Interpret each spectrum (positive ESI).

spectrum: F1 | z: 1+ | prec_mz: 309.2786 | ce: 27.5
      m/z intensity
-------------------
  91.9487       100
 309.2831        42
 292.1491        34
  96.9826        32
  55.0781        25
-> Best ion formula, uncertain: C20H37O2+. Some main peaks are unassigned, so the spectrum may be mixed. It comes off at 5.2 min.

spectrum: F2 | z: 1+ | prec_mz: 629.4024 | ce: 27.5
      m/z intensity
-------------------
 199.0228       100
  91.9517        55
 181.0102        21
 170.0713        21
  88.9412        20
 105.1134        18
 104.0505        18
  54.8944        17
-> By mass alone: 105.1134 C3H13N4+, 104.0505 C7H6N+. No formula scored well. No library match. It comes off at 5.7 min.

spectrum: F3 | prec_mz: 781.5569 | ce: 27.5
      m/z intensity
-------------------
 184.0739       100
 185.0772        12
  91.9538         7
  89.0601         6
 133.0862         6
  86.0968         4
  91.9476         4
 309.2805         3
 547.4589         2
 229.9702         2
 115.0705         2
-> Likely the lipid PC 36:5 (C44H78NO8P, [M+H]+). What was isolated is the M+1 isotope of that ion. It comes off at 6.1 min.

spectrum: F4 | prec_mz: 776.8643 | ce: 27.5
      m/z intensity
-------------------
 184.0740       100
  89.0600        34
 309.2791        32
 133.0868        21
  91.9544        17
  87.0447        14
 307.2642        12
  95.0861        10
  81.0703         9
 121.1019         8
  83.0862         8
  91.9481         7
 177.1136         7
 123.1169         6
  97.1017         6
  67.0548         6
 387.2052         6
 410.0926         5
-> By mass alone: 123.1169 C9H15+, 121.1019 C9H13+, 97.1017 C7H13+, 95.0861 C7H11+, 89.0600 C4H9O2+, 87.0447 C4H7O2+, 83.0862 C6H11+, 81.0703 C6H9+, 67.0548 C5H7+. Possible markers: 89.0600 (polyethylene glycol unit). No formula scored well. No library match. The spectrum may be mixed. It comes off at 6.3 min.

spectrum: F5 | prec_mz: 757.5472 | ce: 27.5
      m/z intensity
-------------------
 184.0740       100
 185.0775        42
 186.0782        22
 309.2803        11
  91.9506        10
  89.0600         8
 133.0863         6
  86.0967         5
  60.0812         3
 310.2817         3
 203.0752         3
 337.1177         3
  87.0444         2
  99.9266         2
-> By mass alone: 89.0600 C4H9O2+, 86.0967 C5H12N+. Ranked ion formulas (unconfirmed): C41H78N2O8P+, score 0.12. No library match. It comes off at 7.2 min.

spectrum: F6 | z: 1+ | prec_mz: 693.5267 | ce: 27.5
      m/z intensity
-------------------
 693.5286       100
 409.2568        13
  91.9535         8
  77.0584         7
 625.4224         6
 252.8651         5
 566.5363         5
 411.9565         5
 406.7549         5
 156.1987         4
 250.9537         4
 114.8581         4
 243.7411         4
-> Reads as inorganic or metal-containing ion. It comes off at 7.2 min.

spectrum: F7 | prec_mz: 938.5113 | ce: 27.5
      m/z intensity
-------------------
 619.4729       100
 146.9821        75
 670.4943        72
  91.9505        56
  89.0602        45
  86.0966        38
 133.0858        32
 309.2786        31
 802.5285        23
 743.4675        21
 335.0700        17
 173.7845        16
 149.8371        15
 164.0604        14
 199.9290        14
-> By mass alone: 89.0602 C4H9O2+, 86.0966 C5H12N+. Possible markers: 89.0602 (polyethylene glycol unit), 86.0966 (leucine or isoleucine immonium). No formula scored well. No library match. It comes off at 7.4 min.

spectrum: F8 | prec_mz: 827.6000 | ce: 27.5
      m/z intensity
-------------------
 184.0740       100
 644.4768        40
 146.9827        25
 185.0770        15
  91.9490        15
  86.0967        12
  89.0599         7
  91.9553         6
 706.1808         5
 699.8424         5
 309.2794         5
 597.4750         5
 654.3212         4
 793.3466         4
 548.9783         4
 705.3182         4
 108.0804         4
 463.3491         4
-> Likely the lipid PC 38:4;O (C46H84NO9P, [M+H]+). What was isolated is the M+1 isotope of that ion. The spectrum may be mixed. It comes off at 7.4 min.

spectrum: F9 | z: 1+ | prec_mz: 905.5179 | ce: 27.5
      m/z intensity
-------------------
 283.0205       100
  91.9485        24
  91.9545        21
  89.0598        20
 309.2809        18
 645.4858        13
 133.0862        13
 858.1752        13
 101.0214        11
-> C47H79NaO13P+; most likely C47H79O13P as [M+Na]+. No structure assigned. It comes off at 7.5 min.
Peak formulas, by exact mass: 101.0214 C2H6NaO3+; 309.2809 C20H37O2+

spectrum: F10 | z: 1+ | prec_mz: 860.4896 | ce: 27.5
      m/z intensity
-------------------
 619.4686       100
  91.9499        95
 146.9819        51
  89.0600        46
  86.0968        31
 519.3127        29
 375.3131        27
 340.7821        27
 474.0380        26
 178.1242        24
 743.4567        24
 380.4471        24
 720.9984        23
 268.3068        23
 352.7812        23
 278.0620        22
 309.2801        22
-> By mass alone: 89.0600 C4H9O2+, 86.0968 C5H12N+. Possible markers: 89.0600 (polyethylene glycol unit), 86.0968 (leucine or isoleucine immonium). No formula scored well. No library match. It comes off at 7.5 min.

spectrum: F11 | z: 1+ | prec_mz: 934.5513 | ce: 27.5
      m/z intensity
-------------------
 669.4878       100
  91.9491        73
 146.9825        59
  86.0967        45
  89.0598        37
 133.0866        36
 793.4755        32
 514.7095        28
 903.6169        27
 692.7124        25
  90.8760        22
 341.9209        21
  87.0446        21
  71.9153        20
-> By mass alone: 89.0598 C4H9O2+, 87.0446 C4H7O2+, 86.0967 C5H12N+. Possible markers: 89.0598 (polyethylene glycol unit), 86.0967 (leucine or isoleucine immonium). No formula scored well. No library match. It comes off at 7.5 min.

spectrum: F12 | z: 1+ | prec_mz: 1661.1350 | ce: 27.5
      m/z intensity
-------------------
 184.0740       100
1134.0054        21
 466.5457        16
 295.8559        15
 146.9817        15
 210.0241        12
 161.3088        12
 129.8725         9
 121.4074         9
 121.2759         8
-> Tentatively the lipid PC 38:6;O (C46H80NO9P, [2M+NH4]+). Another ion of the same compound would help confirm this. It comes off at 7.5 min.
Peak formulas, by exact mass: 184.0740 C5H15NO4P+

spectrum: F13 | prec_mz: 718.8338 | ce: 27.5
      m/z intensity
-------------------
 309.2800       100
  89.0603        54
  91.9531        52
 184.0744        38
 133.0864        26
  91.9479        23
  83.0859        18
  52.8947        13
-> By mass alone: 89.0603 C4H9O2+, 83.0859 C6H11+. Possible markers: 89.0603 (polyethylene glycol unit). No formula scored well. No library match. It comes off at 7.6 min.

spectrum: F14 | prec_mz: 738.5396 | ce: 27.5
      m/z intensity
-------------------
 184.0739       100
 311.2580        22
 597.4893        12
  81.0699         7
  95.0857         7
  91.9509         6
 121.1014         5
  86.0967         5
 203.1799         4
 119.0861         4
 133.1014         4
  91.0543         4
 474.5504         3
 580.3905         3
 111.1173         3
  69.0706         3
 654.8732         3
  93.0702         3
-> C42H77NO7P+; most likely C42H76NO7P as [M+H]+. No structure assigned. The spectrum may be mixed. It comes off at 7.7 min.
Peak formulas, by exact mass: 81.0699 C6H9+; 86.0967 C5H12N+; 95.0857 C7H11+; 121.1014 C9H13+; 184.0739 C5H15NO4P+; 203.1799 C15H23+; 311.2580 C19H35O3+

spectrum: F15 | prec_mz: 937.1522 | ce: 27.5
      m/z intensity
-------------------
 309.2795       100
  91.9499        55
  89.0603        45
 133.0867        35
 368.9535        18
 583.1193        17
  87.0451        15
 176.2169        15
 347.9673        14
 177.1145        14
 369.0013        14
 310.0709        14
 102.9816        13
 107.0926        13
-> By mass alone: 89.0603 C4H9O2+, 87.0451 C4H7O2+. Possible markers: 89.0603 (polyethylene glycol unit). No formula scored well. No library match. It comes off at 7.7 min.

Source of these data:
Source: Mus musculus
Instrument: Thermo Q Exactive Orbitrap
This injection: material: blood plasma; medium: high-fat diet; treatment: vehicle; sample source: Plasma; diet: HFD; chromatography: Reversed phase; Thermo Acclaim C30 (150 x 2.1mm,3um)
Title: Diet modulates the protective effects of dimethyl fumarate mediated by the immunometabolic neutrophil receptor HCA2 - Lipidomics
